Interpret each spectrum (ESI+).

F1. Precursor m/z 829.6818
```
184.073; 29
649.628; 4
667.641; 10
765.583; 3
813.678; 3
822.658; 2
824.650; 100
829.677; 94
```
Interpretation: Best ion formula, uncertain: C47H94N2O7P+. A better scan would help confirm this. Observed at 7.7 min.

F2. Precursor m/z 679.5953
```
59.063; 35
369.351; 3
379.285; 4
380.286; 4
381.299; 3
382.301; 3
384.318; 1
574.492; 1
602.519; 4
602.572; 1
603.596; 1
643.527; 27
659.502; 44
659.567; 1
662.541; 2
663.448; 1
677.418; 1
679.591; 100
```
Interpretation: Likely inorganic or metal-containing ion. A better scan would help confirm this. Confidence 0.78. Observed at 8.2 min.

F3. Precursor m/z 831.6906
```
184.073; 39 = C5H15NO4P+
773.649; 19 = C44H90N2O6P+
814.631; 51
831.691; 100 = C47H96N2O7P+ precursor
```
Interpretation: Best ion formula, uncertain: C47H96N2O7P+. A better scan would help confirm this. Confidence 0.71. Observed at 7.6 min.

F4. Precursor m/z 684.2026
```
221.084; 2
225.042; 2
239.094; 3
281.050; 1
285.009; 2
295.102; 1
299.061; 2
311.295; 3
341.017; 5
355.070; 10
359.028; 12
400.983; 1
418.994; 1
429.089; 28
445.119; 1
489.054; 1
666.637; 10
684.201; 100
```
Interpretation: Likely siloxane background ion. Confidence 0.95. Observed at 8.1 min.

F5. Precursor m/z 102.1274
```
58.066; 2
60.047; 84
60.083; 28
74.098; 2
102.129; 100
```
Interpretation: Best ion formula, uncertain: C6H16N+. Observed at 7.6 min.

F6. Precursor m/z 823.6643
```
184.074; 2
640.598; 11
764.591; 22 = C43H84NNaO6P+
801.680; 2
821.022; 1
823.662; 100 = C46H93N2NaO6P+ precursor
```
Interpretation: Likely formula C46H93N2O6P ([M+Na]+, ion C46H93N2NaO6P+). Confidence 0.87. Observed at 8.1 min.

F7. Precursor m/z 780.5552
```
184.073; 6 = C5H15NO4P+
307.301; 5 = C21H39O+
383.139; 4
389.304; 100 = C25H41O3+
392.291; 40 = C20H43NO4P+
439.203; 4
495.265; 15
512.313; 12 = C27H47NO6P+
551.325; 17
597.486; 6
607.391; 20
639.569; 34 = C43H75O3+
663.451; 45 = C42H64O4P+
665.502; 6
667.244; 3
685.431; 23
708.508; 50
721.476; 9
```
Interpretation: Best ion formula, uncertain: C44H79NO8P+. Confidence 0.66. Observed at 7.7 min.

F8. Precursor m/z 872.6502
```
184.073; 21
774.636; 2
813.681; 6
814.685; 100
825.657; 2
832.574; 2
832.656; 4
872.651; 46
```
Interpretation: Best ion formula, uncertain: C50H92NNaO7P+. Much of the strong signal is not assigned to this ion. Observed at 7.8 min.

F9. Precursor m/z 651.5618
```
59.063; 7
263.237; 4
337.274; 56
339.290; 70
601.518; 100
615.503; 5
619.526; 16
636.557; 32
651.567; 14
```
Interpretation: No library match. Formula candidates: C39H75N2O5+ (score 0.17, explains 85%). Observed at 7.7 min.

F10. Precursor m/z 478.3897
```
88.113; 100 = C5H14N+
125.017; 2
313.274; 7 = C19H37O3+
449.291; 19
449.350; 35 = C27H47NO4+•
461.293; 5
478.389; 41 = C29H52NO4+ precursor
```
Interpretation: Best ion formula, uncertain: C29H52NO4+. A better scan would help confirm this. Confidence 0.86. Observed at 8.0 min.

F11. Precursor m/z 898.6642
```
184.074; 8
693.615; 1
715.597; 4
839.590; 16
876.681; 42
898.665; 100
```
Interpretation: Best ion formula, uncertain: C52H94NNaO7P+. Another ion of the same compound would help confirm this. Observed at 8.1 min.

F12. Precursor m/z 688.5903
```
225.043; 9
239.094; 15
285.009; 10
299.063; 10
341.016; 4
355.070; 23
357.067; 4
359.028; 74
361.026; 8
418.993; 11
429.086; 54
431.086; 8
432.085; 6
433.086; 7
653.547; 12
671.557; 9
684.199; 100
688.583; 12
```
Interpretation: Likely siloxane background ion. Confidence 0.95. Observed at 8.1 min.

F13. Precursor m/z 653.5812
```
59.063; 4
247.242; 2
265.251; 4
339.288; 100 = C21H39O3+
603.532; 87
621.542; 4
638.572; 11
653.579; 11 = C39H77N2O5+ precursor
```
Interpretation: Likely formula C39H73NO5 ([M+NH4]+, ion C39H77N2O5+). Confidence 0.74. Observed at 8.1 min.
Structure candidates for C39H73NO5 [M+NH4]+, most likely first: 0.41 CCCCCCCCC=CCCCCCCCC(=O)OCC(CON)OC(=O)CCCCCCCC=CCCCCCCCC; 0.59 none of these

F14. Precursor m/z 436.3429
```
57.071; 7 = C4H9+
71.088; 6
113.134; 2
149.024; 100 = C8H5O3+
165.091; 20 = C10H13O2+
167.033; 20 = C8H7O4+
173.129; 3
205.121; 5 = C13H17O2+
279.159; 9 = C16H23O4+
391.283; 47 = C24H39O4+
419.319; 5
429.261; 2
429.282; 2
429.316; 7
429.372; 76
436.342; 84 = C26H46NO4+ precursor
```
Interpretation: Best ion formula, uncertain: C26H46NO4+. Confidence 0.57. Observed at 8.0 min.

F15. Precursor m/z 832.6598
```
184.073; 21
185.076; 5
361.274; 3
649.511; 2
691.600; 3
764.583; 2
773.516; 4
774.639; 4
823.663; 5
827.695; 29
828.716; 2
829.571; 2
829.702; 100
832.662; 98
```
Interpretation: The ion is C48H91NNaO8+. Another ion of the same compound would help confirm this. Observed at 8.0 min.

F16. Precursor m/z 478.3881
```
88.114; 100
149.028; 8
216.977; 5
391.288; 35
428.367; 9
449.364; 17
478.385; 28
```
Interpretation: Best ion formula, uncertain: C29H52NO4+. A better scan would help confirm this. Much of the strong signal is not assigned to this ion. Observed at 7.6 min.

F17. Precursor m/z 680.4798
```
439.204; 3
495.267; 16 = C30H40O4P+
551.329; 22 = C34H48O4P+
607.392; 33 = C38H56O4P+
638.607; 4
663.453; 100 = C42H64O4P+
680.481; 11 = C42H67NO4P+ precursor
```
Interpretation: Likely Tris(2,4-di-tert-butylphenyl)phosphate, CC(C)(C)c1ccc(OP(=O)(Oc2ccc(C(C)(C)C)cc2C(C)(C)C)Oc2ccc(C(C)(C)C)cc2C(C)(C)C)c(C(C)(C)C)c1 (C42H63O4P, [M+NH4]+). Confidence 0.73. Observed at 7.6 min.
Structure candidates for C42H63O4P [M+NH4]+, most likely first: 0.73 Tris(2,4-di-tert-butylphenyl)phosphate, CC(C)(C)c1ccc(OP(=O)(Oc2ccc(C(C)(C)C)cc2C(C)(C)C)Oc2ccc(C(C)(C)C)cc2C(C)(C)C)c(C(C)(C)C)c1; 0.04 tris(3,5-ditert-butylphenyl) phosphate, CC(C)(C)c1cc(OP(=O)(Oc2cc(C(C)(C)C)cc(C(C)(C)C)c2)Oc2cc(C(C)(C)C)cc(C(C)(C)C)c2)cc(C(C)(C)C)c1; 0.23 none of these

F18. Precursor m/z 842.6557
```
184.073; 17 = C5H15NO4P+
185.079; 1
389.306; 1
735.527; 1
783.576; 1
784.587; 4 = C44H83NO8P+
786.596; 1
794.436; 1
794.606; 20 = C46H85NO7P+
794.704; 1
824.695; 1
835.669; 1
839.946; 1
842.661; 100 = C48H93NO8P+ precursor
```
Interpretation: Best ion formula, uncertain: C48H93NO8P+. A better scan would help confirm this. Confidence 0.66. Observed at 8.1 min.

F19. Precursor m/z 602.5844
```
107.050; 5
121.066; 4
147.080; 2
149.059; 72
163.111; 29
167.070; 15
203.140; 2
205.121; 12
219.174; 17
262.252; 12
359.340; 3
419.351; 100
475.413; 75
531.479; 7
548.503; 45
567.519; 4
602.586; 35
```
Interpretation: Best ion formula, uncertain: C40H76NO2+. A better scan would help confirm this. Much of the strong signal is not assigned to this ion. Observed at 8.2 min.

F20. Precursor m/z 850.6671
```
184.073; 14 = C5H15NO4P+
626.580; 18
750.575; 27 = C48H79O4P+•
809.647; 62 = C48H90O7P+
850.663; 100 = C50H93NO7P+ precursor
```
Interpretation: Tentatively the lipid PC O-42:5 (C50H92NO7P, [M+H]+). Confidence 0.53. Observed at 7.8 min.

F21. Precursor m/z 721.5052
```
59.063; 6
327.080; 1
383.140; 2
439.203; 7 = C26H32O4P+
495.265; 18 = C30H40O4P+
551.327; 11 = C34H48O4P+
580.538; 2
607.391; 10 = C38H56O4P+
663.451; 13 = C42H64O4P+
721.505; 100 = C44H70N2O4P+ precursor
```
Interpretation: Best ion formula, uncertain: C44H70N2O4P+. Another ion of the same compound would help confirm this. Confidence 0.83. Observed at 7.7 min.

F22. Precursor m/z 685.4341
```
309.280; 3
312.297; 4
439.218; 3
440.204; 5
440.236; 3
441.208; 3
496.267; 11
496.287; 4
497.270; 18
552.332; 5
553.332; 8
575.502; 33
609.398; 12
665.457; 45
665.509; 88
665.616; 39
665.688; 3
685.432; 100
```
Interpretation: Best ion formula, uncertain: C42H63NaO4P+. A better scan would help confirm this. Much of the strong signal is not assigned to this ion. Observed at 7.7 min.

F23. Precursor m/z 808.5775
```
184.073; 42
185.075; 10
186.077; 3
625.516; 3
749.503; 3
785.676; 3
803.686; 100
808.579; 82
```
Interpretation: The ion is C44H84NNaO8P+. A better scan would help confirm this. Observed at 8.1 min.

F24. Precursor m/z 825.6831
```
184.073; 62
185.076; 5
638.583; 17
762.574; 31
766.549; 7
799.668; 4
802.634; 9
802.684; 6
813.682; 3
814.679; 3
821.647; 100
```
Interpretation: Best ion formula, uncertain: C48H94N2O6P+. A better scan would help confirm this. Observed at 7.7 min.

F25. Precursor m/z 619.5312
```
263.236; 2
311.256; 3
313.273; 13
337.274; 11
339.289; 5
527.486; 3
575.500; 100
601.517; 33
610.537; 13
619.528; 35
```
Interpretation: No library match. Formula candidates: C39H71O5+ (score 0.86, explains 73%). The first would be C39H70O5 as [M+H]+. Under C39H71O5+: main product ions: 601.517 C39H69O4+, 575.500 C37H67O4+, 339.289 C21H39O3+, 337.274 C21H37O3+, 313.273 C19H37O3+. Observed at 7.8 min.

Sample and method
Study design: Mouse dams were fed control, Mediterranean or Western high-fat diets, with or without bisphenol A, before and during pregnancy and lactation. Offspring were weaned onto control diet and their plasma was profiled by untargeted LC-MS at 10 months. The study asks whether prenatal diet affects metabolic programming.
Run details: run type: pooled QC
Study: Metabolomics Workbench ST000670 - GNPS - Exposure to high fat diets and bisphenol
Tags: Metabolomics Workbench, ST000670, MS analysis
